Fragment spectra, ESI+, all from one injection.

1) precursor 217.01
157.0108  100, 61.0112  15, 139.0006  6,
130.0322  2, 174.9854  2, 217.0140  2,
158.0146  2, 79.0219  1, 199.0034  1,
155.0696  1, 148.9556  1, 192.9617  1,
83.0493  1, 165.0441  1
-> Unassigned. RT 106 s.

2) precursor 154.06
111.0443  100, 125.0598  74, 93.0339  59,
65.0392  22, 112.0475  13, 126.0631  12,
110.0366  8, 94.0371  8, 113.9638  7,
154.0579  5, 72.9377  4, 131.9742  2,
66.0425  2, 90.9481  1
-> Fragments with one fitting formula: 111.0443 C6H7O2+. RT 113 s.

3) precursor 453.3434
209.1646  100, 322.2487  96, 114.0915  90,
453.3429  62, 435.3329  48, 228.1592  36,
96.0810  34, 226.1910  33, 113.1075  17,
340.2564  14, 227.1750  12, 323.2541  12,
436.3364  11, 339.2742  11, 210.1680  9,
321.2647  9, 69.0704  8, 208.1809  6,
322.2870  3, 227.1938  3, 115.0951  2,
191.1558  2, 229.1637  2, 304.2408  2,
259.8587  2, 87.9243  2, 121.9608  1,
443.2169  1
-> Fragments with one fitting formula: 114.0915 C6H12NO+, 113.1075 C6H13N2+, 96.0810 C6H10N+, 69.0704 C5H9+. RT 114 s.

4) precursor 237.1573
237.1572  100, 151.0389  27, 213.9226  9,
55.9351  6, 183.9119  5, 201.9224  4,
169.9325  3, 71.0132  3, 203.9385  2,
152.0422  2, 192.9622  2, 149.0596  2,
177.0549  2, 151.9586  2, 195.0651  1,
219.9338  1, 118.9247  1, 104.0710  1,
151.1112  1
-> Likely inorganic or metal-containing ion. Confidence 0.80. RT 112 s.

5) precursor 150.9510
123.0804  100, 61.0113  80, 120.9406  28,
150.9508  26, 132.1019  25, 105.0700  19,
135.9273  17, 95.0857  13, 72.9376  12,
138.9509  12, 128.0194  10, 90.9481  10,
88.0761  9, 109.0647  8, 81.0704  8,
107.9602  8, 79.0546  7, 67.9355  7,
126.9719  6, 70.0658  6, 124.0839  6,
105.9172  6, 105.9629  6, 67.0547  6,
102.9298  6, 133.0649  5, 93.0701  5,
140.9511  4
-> No annotation. RT 105 s.

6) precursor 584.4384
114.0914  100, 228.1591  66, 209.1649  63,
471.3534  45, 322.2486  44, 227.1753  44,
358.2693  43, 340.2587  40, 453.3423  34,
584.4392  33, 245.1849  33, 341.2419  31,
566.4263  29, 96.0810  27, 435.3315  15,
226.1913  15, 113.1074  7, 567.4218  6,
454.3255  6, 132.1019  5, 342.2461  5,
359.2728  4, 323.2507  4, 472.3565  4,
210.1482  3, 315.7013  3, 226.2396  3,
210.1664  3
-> Fragments with one fitting formula: 132.1019 C6H14NO2+, 114.0914 C6H12NO+, 113.1074 C6H13N2+, 96.0810 C6H10N+. RT 113 s.

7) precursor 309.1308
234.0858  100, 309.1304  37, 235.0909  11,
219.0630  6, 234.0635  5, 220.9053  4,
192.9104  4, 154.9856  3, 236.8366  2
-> Unassigned. RT 111 s.

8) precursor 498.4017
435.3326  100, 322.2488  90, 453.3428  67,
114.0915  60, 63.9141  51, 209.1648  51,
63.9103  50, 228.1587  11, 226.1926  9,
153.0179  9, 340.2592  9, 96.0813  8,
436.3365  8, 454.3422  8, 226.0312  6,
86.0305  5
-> Fragments with one fitting formula: 114.0915 C6H12NO+, 96.0813 C6H10N+. RT 114 s.

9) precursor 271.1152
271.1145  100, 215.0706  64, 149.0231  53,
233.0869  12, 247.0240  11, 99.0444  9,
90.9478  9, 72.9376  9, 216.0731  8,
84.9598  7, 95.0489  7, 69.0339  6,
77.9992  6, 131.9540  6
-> Fragments with one fitting formula: 99.0444 C5H7O2+, 69.0339 C4H5O+. RT 111 s.

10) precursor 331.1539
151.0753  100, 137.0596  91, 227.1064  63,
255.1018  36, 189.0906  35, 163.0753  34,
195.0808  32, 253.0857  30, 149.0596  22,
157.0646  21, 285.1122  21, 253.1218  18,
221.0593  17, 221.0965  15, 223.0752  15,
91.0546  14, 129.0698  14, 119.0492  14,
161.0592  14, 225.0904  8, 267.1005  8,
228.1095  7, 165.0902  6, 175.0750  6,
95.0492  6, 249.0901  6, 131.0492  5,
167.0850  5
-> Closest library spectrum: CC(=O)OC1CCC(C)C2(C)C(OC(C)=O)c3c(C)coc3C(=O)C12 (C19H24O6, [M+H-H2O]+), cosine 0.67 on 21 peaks; too weak to name it. Fragments with one fitting formula: 129.0698 C10H9+, 95.0492 C6H7O+, 91.0546 C7H7+. RT 109 s.

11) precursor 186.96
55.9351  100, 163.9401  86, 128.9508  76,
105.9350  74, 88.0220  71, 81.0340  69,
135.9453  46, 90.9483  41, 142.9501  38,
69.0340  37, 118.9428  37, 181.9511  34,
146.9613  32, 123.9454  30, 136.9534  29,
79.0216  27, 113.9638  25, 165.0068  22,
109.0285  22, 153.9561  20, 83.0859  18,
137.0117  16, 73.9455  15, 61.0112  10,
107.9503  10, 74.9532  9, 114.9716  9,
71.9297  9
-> Likely inorganic or metal-containing ion. Confidence 0.80. RT 114 s.

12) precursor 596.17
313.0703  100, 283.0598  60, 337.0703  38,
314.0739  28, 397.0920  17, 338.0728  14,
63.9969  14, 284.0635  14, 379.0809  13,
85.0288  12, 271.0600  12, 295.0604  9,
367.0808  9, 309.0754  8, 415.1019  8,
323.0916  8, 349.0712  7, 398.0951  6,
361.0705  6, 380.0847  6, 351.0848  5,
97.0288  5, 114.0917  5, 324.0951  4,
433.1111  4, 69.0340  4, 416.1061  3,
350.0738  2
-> Fragments with one fitting formula: 85.0288 C4H5O2+. RT 108 s.

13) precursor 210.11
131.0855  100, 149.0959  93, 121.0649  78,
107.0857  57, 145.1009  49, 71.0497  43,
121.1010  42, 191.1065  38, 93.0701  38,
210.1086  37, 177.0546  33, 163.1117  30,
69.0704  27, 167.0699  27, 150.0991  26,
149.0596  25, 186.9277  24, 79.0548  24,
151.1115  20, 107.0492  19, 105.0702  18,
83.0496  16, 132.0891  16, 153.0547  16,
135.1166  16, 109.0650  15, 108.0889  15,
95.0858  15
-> Fragments with one fitting formula: 95.0858 C7H11+, 83.0496 C5H7O+, 71.0497 C4H7O+, 69.0704 C5H9+. RT 107 s.

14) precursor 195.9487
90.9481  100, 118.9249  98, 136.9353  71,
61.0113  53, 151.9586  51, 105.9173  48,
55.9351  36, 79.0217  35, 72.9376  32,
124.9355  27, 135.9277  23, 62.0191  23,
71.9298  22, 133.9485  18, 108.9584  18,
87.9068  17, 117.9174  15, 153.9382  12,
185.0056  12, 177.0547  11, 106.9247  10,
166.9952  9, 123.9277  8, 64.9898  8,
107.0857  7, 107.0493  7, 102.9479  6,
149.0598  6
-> Likely inorganic or metal-containing ion. Confidence 0.80. RT 112 s.

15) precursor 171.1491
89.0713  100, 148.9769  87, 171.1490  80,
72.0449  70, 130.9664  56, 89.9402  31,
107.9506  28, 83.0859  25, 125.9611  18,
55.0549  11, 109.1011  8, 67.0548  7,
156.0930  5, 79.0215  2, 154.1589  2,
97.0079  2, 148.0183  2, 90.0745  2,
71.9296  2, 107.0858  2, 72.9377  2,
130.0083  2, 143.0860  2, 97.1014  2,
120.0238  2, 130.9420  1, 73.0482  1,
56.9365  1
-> Fragments with one fitting formula: 109.1011 C8H13+, 89.0713 C3H9N2O+, 83.0859 C6H11+, 72.0449 C3H6NO+, 67.0548 C5H7+, 55.0549 C4H7+. RT 118 s.

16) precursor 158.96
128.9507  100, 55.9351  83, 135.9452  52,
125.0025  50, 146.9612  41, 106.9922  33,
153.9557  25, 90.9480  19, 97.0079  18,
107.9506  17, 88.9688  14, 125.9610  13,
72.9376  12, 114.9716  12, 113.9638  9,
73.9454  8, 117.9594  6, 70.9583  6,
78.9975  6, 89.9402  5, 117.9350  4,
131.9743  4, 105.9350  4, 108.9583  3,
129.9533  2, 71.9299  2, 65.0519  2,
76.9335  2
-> Likely inorganic or metal-containing ion. Confidence 0.80. RT 106 s.

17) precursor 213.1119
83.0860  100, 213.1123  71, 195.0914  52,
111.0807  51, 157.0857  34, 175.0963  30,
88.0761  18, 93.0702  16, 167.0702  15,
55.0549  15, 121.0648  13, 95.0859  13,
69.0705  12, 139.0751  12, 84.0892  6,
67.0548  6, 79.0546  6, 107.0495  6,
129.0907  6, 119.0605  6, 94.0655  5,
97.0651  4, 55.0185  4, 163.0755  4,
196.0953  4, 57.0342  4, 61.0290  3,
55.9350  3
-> Fragments with one fitting formula: 121.0648 C8H9O+, 119.0605 C7H7N2+, 111.0807 C7H11O+, 107.0495 C7H7O+, 95.0859 C7H11+, 94.0655 C6H8N+, 93.0702 C7H9+, 88.0761 C4H10NO+, 83.0860 C6H11+, 79.0546 C6H7+, 69.0705 C5H9+, 67.0548 C5H7+, 55.0549 C4H7+. RT 111 s.

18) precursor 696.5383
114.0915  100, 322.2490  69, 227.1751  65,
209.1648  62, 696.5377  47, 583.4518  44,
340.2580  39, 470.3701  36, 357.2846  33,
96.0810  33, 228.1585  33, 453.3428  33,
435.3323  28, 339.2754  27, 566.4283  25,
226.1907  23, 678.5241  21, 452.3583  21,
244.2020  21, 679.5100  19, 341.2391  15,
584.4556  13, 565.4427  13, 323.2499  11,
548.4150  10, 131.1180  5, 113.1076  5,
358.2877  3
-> Fragments with one fitting formula: 114.0915 C6H12NO+, 96.0810 C6H10N+. RT 108 s.

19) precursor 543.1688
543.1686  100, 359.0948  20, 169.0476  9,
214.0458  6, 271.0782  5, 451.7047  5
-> No confident match or formula. RT 115 s.

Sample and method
Organism or sample type: Euphorbiaceae
Mass spectrometer: Q-Exactive Plus
Preparation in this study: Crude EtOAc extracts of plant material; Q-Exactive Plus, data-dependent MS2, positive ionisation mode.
Method: Q-Exactive Plus, ddMS2, positive mode
Extract: ethyl acetate
Material: plant crude extract
Setting: New Caledonia
Title: New Caledonian Euphorbiaceae part1
Accession: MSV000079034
